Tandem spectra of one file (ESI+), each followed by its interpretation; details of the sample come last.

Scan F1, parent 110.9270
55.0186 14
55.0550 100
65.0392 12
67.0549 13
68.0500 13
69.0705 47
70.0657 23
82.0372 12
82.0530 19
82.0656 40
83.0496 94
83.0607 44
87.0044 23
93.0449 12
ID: No formula scored well. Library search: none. Observed at 1.6 min.

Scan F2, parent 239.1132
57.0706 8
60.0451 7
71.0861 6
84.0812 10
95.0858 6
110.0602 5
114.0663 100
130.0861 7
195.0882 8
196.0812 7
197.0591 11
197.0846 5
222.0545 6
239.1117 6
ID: Ion formula probably C10H15N4O3+. This spectrum alone may not be enough to confirm it. Observed at 1.6 min.
Ranked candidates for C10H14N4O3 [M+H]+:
  CC(O)C1NC(=O)C(Cc2cnc[nH]2)NC1=O (in silico) (10%)
  none of these (90%)

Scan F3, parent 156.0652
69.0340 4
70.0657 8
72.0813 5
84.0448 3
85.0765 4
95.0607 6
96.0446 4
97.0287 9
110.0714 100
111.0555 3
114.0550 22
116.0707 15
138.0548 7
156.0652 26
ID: Precursor loses C2H2O to 114.0550. Likely formula C7H9NO3 ([M+H]+, ion C7H10NO3+). Observed at 1.6 min.

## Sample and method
Organism: Mus musculus
Run details: treatment: high-fat diet
Study: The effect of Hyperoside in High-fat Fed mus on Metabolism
Keywords: hyperin, intestinal flora, transcriptomics, metabolomics
